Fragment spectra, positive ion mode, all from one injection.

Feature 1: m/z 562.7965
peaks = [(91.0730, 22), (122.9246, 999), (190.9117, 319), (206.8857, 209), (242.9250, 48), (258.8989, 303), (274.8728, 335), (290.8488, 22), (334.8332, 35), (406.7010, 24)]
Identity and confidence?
Reads as inorganic or metal-containing ion. Estimated probability 0.80. Elutes at 108 s.

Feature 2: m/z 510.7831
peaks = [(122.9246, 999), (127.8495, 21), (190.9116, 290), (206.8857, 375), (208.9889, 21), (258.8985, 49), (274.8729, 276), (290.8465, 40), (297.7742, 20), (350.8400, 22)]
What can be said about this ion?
Reads as inorganic or metal-containing ion. Estimated probability 0.80. Elutes at 108 s.

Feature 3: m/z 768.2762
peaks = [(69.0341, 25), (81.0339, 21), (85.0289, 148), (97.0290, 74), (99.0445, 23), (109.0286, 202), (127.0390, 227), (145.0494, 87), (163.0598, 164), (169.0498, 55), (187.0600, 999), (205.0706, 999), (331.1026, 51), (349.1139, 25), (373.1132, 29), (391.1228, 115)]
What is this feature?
Tentatively CC(=O)OCC1OC(O)C(O)C(OC2OC(CO)C(O)C(OC3OC(CO)C(O)C(OC(C)=O)C3OC3OC(CO)C(O)C(O)C3O)C2O)C1O or a related isomer (C28H46O23, [M+NH4]+). Class: Organooxygen compounds. Estimated probability 0.50. Elutes at 113 s.
Assigned peaks: 85.0289 = C4H5O2+; 97.0290 = C5H5O2+; 109.0286 = C6H5O2+; 145.0494 = C6H9O4+; 163.0598 = C6H11O5+; 169.0498 = C8H9O4+; 187.0600 = C8H11O5+; 205.0706 = C8H13O6+; 331.1026 = C14H19O9+; 391.1228 = C16H23O11+

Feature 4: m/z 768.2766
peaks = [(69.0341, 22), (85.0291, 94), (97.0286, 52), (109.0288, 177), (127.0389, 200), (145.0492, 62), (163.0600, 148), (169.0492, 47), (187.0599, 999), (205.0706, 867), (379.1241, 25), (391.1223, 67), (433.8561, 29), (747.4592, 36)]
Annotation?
Tentatively CC(=O)OCC1OC(O)C(O)C(OC2OC(CO)C(O)C(OC3OC(CO)C(O)C(OC(C)=O)C3OC3OC(CO)C(O)C(O)C3O)C2O)C1O or a related isomer (C28H46O23, [M+NH4]+). Class: Organooxygen compounds. Estimated probability 0.50. Elutes at 114 s.
Assigned peaks: 85.0291 = C4H5O2+; 97.0286 = C5H5O2+; 109.0288 = C6H5O2+; 145.0492 = C6H9O4+; 163.0600 = C6H11O5+; 169.0492 = C8H9O4+; 187.0599 = C8H11O5+; 205.0706 = C8H13O6+; 391.1223 = C16H23O11+

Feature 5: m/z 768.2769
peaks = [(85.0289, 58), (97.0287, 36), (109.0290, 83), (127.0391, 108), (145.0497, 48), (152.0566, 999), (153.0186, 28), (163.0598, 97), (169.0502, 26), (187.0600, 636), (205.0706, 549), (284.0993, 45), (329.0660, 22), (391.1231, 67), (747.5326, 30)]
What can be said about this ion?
C28H50NO23+; most likely C28H46O23 as [M+NH4]+. No structure assigned. Estimated probability 0.82. Elutes at 115 s.
Possible structures for C28H46O23 [M+NH4]+ (probability): CC(=O)OCC1OC(OC2(CO)OC(CO)C(O)C2O)C(O)C(OC2OC(COC(C)=O)C(OC3OC(CO)C(O)C(O)C3O)C(O)C2O)C1O: 34%; CC(=O)OCC1OC(O)C(O)C(OC2OC(CO)C(O)C(OC3OC(CO)C(O)C(OC(C)=O)C3OC3OC(CO)C(O)C(O)C3O)C2O)C1O: 11%; CC(=O)OCC1OC(OC2C(O)C(COC(C)=O)OC(OC3(CO)OC(CO)C(O)C3O)C2OC2OC(CO)C(O)C(O)C2O)C(O)C(O)C1O: 10%; CC(=O)OC1C(OC2C(CO)OC(OC3C(O)C(CO)OC(OC4C(O)CC(O)(C(=O)O)OC4CCO)C3O)C(O)C2O)OC(CO)C(O)C1O: 9%; something else: 36%
Assigned peaks: 85.0289 = C4H5O2+; 109.0290 = C6H5O2+; 145.0497 = C6H9O4+; 163.0598 = C6H11O5+; 187.0600 = C8H11O5+; 205.0706 = C8H13O6+; 391.1231 = C16H23O11+

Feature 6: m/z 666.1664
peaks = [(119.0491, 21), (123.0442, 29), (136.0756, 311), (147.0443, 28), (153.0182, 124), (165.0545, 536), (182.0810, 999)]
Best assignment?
Best ion formula, uncertain: C29H32NO17+. Estimated probability 0.58. Elutes at 116 s.
Assigned peaks: 136.0756 = C8H10NO+; 153.0182 = C7H5O4+; 165.0545 = C9H9O3+; 182.0810 = C9H12NO3+

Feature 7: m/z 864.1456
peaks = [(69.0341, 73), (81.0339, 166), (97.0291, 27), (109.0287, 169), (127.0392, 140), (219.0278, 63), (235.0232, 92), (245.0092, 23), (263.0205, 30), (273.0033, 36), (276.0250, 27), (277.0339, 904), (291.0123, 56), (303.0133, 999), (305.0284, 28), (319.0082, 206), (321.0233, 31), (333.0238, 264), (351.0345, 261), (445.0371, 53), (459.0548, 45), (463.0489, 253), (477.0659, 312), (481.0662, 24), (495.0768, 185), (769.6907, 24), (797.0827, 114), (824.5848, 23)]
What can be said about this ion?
C36H34NO24+; most likely C36H30O24 as [M+NH4]+. No structure assigned. Class: Tannins. Estimated probability 0.89. Elutes at 117 s.
Assigned peaks: 69.0341 = C4H5O+; 81.0339 = C5H5O+; 109.0287 = C6H5O2+; 219.0278 = C11H7O5+; 235.0232 = C11H7O6+; 277.0339 = C13H9O7+; 291.0123 = C13H7O8+; 333.0238 = C15H9O9+; 351.0345 = C15H11O10+; 459.0548 = C21H15O12+; 463.0489 = C20H15O13+; 477.0659 = C21H17O13+; 495.0768 = C21H19O14+; 797.0827 = C35H25O22+ loss of CH9NO2

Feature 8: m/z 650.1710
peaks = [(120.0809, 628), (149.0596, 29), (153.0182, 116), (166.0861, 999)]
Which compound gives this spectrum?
Formula candidates: C29H32NO16+ 0.90. Under C29H32NO16+: assigned ions: 166.0861 C9H12NO2+, 153.0182 C7H5O4+. Elutes at 117 s.

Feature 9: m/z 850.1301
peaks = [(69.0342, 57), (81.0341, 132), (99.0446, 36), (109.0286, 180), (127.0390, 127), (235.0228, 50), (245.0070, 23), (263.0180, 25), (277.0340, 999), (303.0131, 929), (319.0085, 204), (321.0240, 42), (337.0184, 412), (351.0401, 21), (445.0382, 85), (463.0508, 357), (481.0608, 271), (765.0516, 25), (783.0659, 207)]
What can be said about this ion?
Best ion formula, uncertain: C35H32NO24+. Class: Tannins. Estimated probability 0.73. Elutes at 117 s.
Assigned peaks: 69.0342 = C4H5O+; 81.0341 = C5H5O+; 109.0286 = C6H5O2+; 235.0228 = C11H7O6+; 277.0340 = C13H9O7+; 321.0240 = C14H9O9+; 337.0184 = C14H9O10+; 445.0382 = C20H13O12+; 463.0508 = C20H15O13+; 481.0608 = C20H17O14+; 783.0659 = C34H23O22+ loss of CH9NO2

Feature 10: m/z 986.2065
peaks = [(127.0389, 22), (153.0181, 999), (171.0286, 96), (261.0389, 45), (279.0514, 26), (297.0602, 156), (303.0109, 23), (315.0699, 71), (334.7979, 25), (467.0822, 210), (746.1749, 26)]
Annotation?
Best ion formula, uncertain: C40H44NO28+. Estimated probability 0.58. Elutes at 118 s.
Assigned peaks: 153.0181 = C7H5O4+; 171.0286 = C7H7O5+; 261.0389 = C13H9O6+; 297.0602 = C13H13O8+; 315.0699 = C13H15O9+; 467.0822 = C20H19O13+

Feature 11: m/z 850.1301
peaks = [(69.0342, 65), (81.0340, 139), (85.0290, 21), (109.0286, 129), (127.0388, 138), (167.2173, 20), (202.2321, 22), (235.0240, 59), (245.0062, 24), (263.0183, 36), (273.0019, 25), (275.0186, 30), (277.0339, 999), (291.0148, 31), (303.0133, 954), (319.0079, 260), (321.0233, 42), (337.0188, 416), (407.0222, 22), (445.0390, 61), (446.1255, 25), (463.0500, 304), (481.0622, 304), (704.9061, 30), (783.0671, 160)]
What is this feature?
Best ion formula, uncertain: C35H32NO24+. Class: Tannins. Estimated probability 0.73. Elutes at 118 s.
Assigned peaks: 69.0342 = C4H5O+; 81.0340 = C5H5O+; 109.0286 = C6H5O2+; 235.0240 = C11H7O6+; 277.0339 = C13H9O7+; 321.0233 = C14H9O9+; 337.0188 = C14H9O10+; 445.0390 = C20H13O12+; 463.0500 = C20H15O13+; 481.0622 = C20H17O14+; 783.0671 = C34H23O22+ loss of CH9NO2

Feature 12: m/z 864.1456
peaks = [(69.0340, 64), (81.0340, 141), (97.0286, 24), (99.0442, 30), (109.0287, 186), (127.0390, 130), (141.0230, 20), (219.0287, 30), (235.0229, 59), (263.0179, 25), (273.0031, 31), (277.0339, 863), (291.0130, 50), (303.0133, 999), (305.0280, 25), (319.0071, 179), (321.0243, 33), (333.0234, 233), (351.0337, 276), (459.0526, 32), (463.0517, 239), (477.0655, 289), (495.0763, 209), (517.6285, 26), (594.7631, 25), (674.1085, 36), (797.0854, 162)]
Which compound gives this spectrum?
C36H34NO24+; most likely C36H30O24 as [M+NH4]+. No structure assigned. Class: Tannins. Estimated probability 0.89. Elutes at 119 s.
Assigned peaks: 69.0340 = C4H5O+; 81.0340 = C5H5O+; 109.0287 = C6H5O2+; 235.0229 = C11H7O6+; 277.0339 = C13H9O7+; 291.0130 = C13H7O8+; 333.0234 = C15H9O9+; 351.0337 = C15H11O10+; 463.0517 = C20H15O13+; 477.0655 = C21H17O13+; 495.0763 = C21H19O14+; 797.0854 = C35H25O22+ loss of CH9NO2

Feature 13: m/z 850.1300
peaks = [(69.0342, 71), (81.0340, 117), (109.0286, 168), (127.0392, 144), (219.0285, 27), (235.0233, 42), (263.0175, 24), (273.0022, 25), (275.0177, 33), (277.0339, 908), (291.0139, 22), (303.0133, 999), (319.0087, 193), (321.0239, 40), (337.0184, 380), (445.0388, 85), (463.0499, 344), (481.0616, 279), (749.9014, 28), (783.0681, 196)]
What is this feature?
Best ion formula, uncertain: C35H32NO24+. Class: Tannins. Estimated probability 0.73. Elutes at 120 s.
Assigned peaks: 69.0342 = C4H5O+; 81.0340 = C5H5O+; 109.0286 = C6H5O2+; 235.0233 = C11H7O6+; 277.0339 = C13H9O7+; 337.0184 = C14H9O10+; 445.0388 = C20H13O12+; 463.0499 = C20H15O13+; 481.0616 = C20H17O14+; 783.0681 = C34H23O22+ loss of CH9NO2

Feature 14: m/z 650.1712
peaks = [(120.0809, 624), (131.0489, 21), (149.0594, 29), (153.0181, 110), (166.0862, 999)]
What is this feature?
Formula candidates: C29H32NO16+ 0.89. Under C29H32NO16+: peaks explained: 166.0862 C9H12NO2+, 153.0181 C7H5O4+. Elutes at 120 s.

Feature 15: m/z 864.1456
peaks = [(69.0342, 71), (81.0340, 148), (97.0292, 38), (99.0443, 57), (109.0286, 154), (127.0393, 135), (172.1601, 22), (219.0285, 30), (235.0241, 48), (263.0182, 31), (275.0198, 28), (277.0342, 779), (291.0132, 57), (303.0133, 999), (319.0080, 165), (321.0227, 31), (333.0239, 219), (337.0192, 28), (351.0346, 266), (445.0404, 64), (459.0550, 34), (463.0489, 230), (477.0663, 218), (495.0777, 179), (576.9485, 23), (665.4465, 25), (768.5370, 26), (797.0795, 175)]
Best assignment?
C36H34NO24+; most likely C36H30O24 as [M+NH4]+. No structure assigned. Class: Tannins. Estimated probability 0.89. Elutes at 120 s.
Assigned peaks: 69.0342 = C4H5O+; 81.0340 = C5H5O+; 99.0443 = C5H7O2+; 109.0286 = C6H5O2+; 235.0241 = C11H7O6+; 277.0342 = C13H9O7+; 291.0132 = C13H7O8+; 333.0239 = C15H9O9+; 351.0346 = C15H11O10+; 445.0404 = C20H13O12+; 463.0489 = C20H15O13+; 477.0663 = C21H17O13+; 495.0777 = C21H19O14+; 797.0795 = C35H25O22+ loss of CH9NO2

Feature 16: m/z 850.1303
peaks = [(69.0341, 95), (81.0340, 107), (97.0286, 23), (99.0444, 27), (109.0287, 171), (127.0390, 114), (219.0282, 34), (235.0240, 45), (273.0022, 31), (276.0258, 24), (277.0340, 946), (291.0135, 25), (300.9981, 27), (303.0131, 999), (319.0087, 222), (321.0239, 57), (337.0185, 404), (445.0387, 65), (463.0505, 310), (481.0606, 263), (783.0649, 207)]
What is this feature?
Best ion formula, uncertain: C35H32NO24+. Class: Tannins. Estimated probability 0.73. Elutes at 121 s.
Assigned peaks: 69.0341 = C4H5O+; 81.0340 = C5H5O+; 109.0287 = C6H5O2+; 235.0240 = C11H7O6+; 277.0340 = C13H9O7+; 321.0239 = C14H9O9+; 337.0185 = C14H9O10+; 445.0387 = C20H13O12+; 463.0505 = C20H15O13+; 481.0606 = C20H17O14+; 783.0649 = C34H23O22+ loss of CH9NO2

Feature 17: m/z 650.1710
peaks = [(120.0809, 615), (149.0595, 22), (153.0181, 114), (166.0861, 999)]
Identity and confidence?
Formula candidates: C29H32NO16+ 0.89. Under C29H32NO16+: main product ions: 166.0861 C9H12NO2+, 153.0181 C7H5O4+. Elutes at 122 s.

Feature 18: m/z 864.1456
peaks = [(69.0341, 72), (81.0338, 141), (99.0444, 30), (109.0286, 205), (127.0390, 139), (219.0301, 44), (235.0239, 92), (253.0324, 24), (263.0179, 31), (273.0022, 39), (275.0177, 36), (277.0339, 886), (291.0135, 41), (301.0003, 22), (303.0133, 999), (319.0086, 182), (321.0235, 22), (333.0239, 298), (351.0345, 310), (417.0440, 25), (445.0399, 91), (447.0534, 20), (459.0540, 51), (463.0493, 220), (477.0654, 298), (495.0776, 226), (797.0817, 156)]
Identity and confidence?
C36H34NO24+; most likely C36H30O24 as [M+NH4]+. No structure assigned. Class: Tannins. Estimated probability 0.89. Elutes at 122 s.
Assigned peaks: 69.0341 = C4H5O+; 81.0338 = C5H5O+; 109.0286 = C6H5O2+; 235.0239 = C11H7O6+; 277.0339 = C13H9O7+; 291.0135 = C13H7O8+; 333.0239 = C15H9O9+; 351.0345 = C15H11O10+; 445.0399 = C20H13O12+; 459.0540 = C21H15O12+; 463.0493 = C20H15O13+; 477.0654 = C21H17O13+; 495.0776 = C21H19O14+; 797.0817 = C35H25O22+ loss of CH9NO2

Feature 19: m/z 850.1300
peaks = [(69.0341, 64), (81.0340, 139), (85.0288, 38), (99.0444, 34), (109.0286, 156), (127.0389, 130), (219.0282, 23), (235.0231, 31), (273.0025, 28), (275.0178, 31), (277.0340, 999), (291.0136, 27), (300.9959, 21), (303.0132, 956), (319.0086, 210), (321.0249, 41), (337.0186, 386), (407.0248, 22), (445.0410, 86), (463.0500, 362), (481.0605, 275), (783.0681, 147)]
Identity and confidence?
Best ion formula, uncertain: C35H32NO24+. Class: Tannins. Estimated probability 0.73. Elutes at 122 s.
Assigned peaks: 69.0341 = C4H5O+; 81.0340 = C5H5O+; 109.0286 = C6H5O2+; 277.0340 = C13H9O7+; 321.0249 = C14H9O9+; 337.0186 = C14H9O10+; 445.0410 = C20H13O12+; 463.0500 = C20H15O13+; 481.0605 = C20H17O14+; 783.0681 = C34H23O22+ loss of CH9NO2

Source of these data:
Source: Ricinus communis
Mass spectrometer: Orbitrap Fusion
Setting: botanical garden, adult live plants
Material: flower
Data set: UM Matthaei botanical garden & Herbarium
